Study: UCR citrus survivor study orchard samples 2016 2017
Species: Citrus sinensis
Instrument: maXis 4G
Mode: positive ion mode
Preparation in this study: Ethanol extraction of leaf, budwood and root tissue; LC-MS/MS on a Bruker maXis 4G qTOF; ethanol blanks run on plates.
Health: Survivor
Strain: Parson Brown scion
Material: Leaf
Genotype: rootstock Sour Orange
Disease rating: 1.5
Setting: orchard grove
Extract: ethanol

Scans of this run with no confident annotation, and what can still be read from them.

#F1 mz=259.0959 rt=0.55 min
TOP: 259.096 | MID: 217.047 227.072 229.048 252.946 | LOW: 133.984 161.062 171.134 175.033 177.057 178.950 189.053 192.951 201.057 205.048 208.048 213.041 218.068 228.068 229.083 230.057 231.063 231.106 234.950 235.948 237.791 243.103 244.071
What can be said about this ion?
Ion formula C15H15O4+; adduct and structure open.

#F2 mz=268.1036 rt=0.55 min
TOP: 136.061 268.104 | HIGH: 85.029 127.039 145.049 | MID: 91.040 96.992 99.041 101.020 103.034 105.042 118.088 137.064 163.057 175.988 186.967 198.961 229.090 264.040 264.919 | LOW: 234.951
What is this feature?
Mass differences fit C5H8O4 to 136.061. By mass alone: 85.029 C4H5O2+. No confident formula. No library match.

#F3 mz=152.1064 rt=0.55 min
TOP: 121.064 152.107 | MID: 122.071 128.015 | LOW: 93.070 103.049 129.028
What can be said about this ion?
Ion formula C9H14NO+; adduct and structure open. A better scan would help confirm this.
Peak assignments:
- m/z 152.107 C9H14NO+ precursor
- m/z 121.064 C8H9O+ (loss of CH5N)
- m/z 93.070 C7H9+ (loss of C2H5NO)

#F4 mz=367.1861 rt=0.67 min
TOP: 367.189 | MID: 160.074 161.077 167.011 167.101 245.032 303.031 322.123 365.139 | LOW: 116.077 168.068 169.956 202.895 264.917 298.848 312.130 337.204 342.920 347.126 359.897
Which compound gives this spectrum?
Ion formula C18H27N2O6+; adduct and structure open. A better scan would help confirm this.

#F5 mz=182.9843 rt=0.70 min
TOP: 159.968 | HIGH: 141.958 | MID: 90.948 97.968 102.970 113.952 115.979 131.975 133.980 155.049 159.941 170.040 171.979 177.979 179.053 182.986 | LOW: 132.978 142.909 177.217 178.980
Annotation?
Reads as inorganic or metal-containing ion.

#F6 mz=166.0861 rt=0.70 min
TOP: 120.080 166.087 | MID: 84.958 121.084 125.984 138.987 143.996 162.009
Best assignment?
[M+H]+ of C9H11NO2, probably Phenylalanine, NC(Cc1ccccc1)C(=O)O. A better scan would help confirm this.
Peak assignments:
- m/z 166.087 C9H12NO2+ precursor
- m/z 120.080 C8H10N+ phenylalanine immonium
Chance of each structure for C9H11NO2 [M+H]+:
- Phenylalanine, NC(Cc1ccccc1)C(=O)O (0.81)
- other (0.19)

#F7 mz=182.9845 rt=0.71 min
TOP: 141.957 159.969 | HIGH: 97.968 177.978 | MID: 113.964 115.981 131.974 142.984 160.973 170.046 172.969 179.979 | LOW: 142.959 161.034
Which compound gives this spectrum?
Reads as inorganic or metal-containing ion.

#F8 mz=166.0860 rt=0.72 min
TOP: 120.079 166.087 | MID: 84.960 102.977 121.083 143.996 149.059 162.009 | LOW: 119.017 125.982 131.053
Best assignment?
C9H11NO2, seen as [M+H]+; assigned to Phenylalanine, NC(Cc1ccccc1)C(=O)O. A better scan would help confirm this.
Peak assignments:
- m/z 166.087 C9H12NO2+ precursor
- m/z 149.059 C9H9O2+ (loss of NH3)
- m/z 120.079 C8H10N+ phenylalanine immonium
Chance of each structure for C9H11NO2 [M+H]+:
- Phenylalanine, NC(Cc1ccccc1)C(=O)O (0.91)
- other (0.09)

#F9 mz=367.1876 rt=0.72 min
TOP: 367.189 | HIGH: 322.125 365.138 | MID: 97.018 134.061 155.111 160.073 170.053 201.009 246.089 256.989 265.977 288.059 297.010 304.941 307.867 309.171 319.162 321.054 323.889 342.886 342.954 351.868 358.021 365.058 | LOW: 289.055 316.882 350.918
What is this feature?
Ion formula C18H27N2O6+; adduct and structure open. A better scan would help confirm this.

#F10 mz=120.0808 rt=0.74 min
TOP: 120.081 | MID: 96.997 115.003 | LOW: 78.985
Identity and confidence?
Tentative composition C8H10N+. A better scan would help confirm this.

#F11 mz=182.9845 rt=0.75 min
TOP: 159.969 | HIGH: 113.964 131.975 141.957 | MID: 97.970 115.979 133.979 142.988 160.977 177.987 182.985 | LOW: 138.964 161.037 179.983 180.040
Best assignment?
Reads as inorganic or metal-containing ion.

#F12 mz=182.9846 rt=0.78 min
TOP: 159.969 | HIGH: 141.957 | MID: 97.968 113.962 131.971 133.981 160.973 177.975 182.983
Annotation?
Reads as inorganic or metal-containing ion.

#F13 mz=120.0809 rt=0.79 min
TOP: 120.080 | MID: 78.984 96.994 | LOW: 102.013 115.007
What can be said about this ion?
Ion formula C8H10N+; adduct and structure open. A better scan would help confirm this.

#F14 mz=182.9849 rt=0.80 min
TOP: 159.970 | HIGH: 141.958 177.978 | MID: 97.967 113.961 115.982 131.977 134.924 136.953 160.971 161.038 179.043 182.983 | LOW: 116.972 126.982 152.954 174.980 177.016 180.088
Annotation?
Reads as inorganic or metal-containing ion.

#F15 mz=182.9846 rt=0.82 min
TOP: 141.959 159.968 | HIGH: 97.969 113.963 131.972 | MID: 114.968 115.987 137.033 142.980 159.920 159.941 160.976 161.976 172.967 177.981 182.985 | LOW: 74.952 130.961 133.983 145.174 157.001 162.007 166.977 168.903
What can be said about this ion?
Reads as inorganic or metal-containing ion.

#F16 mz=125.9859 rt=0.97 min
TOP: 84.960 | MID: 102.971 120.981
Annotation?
Reads as calcium adduct ion (CaC3H4NO2+).

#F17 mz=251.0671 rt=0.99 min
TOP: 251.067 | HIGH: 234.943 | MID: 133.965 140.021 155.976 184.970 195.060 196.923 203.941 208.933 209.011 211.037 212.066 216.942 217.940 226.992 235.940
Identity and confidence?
Ion formula C14H12NaO3+; adduct and structure open. This ion alone may not settle the call.

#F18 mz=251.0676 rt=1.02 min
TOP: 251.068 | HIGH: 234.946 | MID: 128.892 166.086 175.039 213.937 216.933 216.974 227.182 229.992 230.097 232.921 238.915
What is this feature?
Ion formula C14H12NaO3+; adduct and structure open. This ion alone may not settle the call.

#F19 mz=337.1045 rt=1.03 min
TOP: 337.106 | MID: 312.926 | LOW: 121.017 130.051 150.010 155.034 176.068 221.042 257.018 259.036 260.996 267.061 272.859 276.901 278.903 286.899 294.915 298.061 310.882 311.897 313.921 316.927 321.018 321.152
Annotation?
Tentative composition C18H18NaO5+. A better scan would help confirm this.
